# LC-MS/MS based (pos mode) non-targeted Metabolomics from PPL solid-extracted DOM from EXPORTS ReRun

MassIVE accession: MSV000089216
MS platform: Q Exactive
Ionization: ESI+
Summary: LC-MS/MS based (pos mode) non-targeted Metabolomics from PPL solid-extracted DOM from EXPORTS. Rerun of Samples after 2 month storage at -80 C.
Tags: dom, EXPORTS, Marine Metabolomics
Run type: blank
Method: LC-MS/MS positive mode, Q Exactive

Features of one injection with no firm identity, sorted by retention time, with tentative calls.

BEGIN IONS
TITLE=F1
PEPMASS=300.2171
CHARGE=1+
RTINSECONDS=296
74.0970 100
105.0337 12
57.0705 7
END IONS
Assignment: Likely formula C16H29NO4 ([M+H]+, ion C16H30NO4+).
Peak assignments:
- 105.0337 = C7H5O+
- 74.0970 = C4H12N+
- 57.0705 = C4H9+

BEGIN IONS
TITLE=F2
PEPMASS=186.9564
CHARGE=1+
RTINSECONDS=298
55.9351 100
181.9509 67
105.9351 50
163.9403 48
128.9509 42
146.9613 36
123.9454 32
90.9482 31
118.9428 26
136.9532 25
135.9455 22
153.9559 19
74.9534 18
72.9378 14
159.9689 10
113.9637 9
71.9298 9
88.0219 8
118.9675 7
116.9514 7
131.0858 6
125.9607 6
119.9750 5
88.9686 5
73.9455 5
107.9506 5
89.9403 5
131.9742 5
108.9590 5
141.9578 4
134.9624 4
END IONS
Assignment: Likely inorganic or metal-containing ion.

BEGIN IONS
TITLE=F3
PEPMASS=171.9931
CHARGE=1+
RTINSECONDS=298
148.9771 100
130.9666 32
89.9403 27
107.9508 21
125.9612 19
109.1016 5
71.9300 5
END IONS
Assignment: Likely inorganic or metal-containing ion.

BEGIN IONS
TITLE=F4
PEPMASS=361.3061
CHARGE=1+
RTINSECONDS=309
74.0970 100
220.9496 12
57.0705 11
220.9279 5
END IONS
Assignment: Ion formula probably C19H41N2O4+.
Peak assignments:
- 74.0970 = C4H12N+
- 57.0705 = C4H9+

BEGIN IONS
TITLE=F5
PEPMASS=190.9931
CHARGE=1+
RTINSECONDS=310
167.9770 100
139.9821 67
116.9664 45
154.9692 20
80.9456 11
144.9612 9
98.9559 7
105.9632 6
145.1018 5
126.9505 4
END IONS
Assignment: Likely inorganic or metal-containing ion.

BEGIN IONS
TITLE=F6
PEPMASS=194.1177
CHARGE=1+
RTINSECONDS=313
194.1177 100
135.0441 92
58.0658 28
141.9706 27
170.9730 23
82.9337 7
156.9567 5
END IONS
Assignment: The ion is C11H16NO2+. A better scan would help confirm this.
Peak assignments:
- 194.1177 = C11H16NO2+ precursor
- 135.0441 = C8H7O2+ (C3H9N lost)
- 58.0658 = C3H8N+

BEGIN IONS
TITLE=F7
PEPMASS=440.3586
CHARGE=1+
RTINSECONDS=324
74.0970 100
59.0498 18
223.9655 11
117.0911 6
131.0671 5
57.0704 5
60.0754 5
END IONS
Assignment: Low-mass fragments fit 117.0911 C6H13O2+, 74.0970 C4H12N+, 59.0498 C3H7O+, 57.0704 C4H9+.

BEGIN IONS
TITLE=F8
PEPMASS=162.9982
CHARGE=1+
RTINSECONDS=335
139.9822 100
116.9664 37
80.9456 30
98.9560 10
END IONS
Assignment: Likely inorganic or metal-containing ion.

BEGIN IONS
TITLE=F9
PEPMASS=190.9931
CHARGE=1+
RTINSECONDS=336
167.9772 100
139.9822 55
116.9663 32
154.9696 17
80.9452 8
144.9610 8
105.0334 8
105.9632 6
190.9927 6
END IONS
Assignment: Likely inorganic or metal-containing ion.

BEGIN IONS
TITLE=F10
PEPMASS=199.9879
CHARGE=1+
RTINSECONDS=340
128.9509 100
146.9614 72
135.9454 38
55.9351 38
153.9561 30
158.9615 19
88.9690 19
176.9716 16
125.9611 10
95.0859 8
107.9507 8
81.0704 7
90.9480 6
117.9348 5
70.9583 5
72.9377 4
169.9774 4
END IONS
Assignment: Likely inorganic or metal-containing ion.

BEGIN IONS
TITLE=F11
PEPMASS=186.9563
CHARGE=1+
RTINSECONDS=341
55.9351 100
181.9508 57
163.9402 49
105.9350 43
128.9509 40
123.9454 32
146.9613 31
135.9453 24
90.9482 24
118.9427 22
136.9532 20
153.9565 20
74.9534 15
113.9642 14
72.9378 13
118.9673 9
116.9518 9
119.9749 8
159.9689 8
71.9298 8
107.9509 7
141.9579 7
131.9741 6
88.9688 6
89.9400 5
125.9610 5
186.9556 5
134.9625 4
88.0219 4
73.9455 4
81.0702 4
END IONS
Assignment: Likely inorganic or metal-containing ion.

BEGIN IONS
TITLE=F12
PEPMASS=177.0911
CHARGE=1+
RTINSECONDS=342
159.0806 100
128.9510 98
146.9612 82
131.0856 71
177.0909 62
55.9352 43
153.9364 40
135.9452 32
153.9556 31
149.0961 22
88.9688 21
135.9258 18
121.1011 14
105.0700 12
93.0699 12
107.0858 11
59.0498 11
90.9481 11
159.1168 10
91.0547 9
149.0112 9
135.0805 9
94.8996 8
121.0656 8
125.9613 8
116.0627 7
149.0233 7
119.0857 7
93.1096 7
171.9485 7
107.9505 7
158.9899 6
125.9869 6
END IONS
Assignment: Ion formula probably C11H13O2+. Much of the strong signal is not assigned to this ion.

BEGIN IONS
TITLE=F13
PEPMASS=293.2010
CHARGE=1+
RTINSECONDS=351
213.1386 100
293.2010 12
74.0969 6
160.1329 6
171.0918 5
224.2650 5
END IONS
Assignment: Ion formula probably C20H25N2+.
Peak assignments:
- 293.2010 = C20H25N2+ precursor
- 213.1386 = C14H17N2+ (C6H8 lost)
- 171.0918 = C11H11N2+
- 74.0969 = C4H12N+

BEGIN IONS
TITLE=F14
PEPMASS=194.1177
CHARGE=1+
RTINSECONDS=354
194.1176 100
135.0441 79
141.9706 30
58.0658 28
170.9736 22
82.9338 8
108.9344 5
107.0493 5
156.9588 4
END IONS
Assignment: The ion is C11H16NO2+. A better scan would help confirm this.
Peak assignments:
- 194.1176 = C11H16NO2+ precursor
- 135.0441 = C8H7O2+ (C3H9N lost)
- 107.0493 = C7H7O+ (C4H9NO lost)
- 58.0658 = C3H8N+

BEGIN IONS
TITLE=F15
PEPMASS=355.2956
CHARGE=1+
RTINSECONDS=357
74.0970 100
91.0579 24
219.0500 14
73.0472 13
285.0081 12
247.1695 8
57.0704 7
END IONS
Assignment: Ion formula probably C20H39N2O3+.
Peak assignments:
- 74.0970 = C4H12N+
- 57.0704 = C4H9+
Chance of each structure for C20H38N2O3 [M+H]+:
- methyl (Z)-14-(butylcarbamoylamino)tetradec-8-enoate, CCCCNC(=O)NCCCCCC=CCCCCCCC(=O)OC (0.17)
- none of these (0.83)
